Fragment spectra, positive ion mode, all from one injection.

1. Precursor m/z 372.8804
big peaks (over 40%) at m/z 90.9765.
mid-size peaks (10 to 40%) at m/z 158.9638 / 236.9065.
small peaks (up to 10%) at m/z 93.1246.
Likely inorganic or metal-containing ion. Confidence 0.80. Retention 18.0 min.

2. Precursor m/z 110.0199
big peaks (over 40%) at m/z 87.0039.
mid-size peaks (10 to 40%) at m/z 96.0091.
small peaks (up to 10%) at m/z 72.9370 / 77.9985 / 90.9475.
Probably not a sample metabolite as such: magnesium adduct ion, MgC2H4N3O+. Confidence 0.92. Retention 18.0 min.

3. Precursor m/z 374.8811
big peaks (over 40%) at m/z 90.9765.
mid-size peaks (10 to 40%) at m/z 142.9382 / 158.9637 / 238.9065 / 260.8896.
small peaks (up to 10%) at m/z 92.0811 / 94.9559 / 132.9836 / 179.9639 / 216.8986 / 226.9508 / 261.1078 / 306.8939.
Likely inorganic or metal-containing ion. Confidence 0.80. Retention 18.0 min.

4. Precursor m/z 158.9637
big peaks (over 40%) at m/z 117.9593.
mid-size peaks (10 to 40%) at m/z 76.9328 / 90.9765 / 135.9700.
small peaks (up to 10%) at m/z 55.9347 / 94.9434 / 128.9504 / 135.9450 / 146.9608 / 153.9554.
Likely inorganic or metal-containing ion. Confidence 0.80. Retention 18.0 min.

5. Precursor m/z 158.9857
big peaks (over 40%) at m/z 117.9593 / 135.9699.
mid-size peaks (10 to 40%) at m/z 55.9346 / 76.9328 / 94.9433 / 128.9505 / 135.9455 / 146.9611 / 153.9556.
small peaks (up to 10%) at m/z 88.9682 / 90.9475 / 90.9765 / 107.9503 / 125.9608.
Likely inorganic or metal-containing ion. Confidence 0.80. Retention 18.0 min.

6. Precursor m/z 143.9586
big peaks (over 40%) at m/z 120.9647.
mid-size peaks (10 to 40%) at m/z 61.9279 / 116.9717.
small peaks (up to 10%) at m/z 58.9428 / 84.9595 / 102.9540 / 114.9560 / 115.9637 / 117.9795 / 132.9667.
Likely inorganic or metal-containing ion. Confidence 0.80. Retention 18.0 min.

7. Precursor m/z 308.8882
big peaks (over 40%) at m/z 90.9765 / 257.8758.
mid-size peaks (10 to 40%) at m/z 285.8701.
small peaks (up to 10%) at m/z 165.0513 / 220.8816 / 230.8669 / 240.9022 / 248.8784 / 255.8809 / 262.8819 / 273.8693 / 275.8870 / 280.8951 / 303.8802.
Likely inorganic or metal-containing ion. Confidence 0.65. Retention 18.0 min.

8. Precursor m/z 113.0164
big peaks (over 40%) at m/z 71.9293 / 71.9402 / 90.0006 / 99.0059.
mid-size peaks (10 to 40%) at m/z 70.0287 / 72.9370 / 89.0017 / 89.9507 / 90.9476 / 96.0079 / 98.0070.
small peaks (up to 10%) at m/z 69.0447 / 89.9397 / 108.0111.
No formula scored well. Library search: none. Retention 18.1 min.

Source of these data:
Source: Homo sapiens
Preparation in this study: UHPLC-MS/MS on Vanquish with Q-Exactive Orbitrap, positive polarity, data-dependent MS2 with different intensity/exclusion settings (IE0, IE1, IE2); pooled reference materials.
Run details: method: LC-MS/MS positive, data-dependent MS2 setting IE2; material: stool; treatment: vegan diet; extract: wet
Dataset: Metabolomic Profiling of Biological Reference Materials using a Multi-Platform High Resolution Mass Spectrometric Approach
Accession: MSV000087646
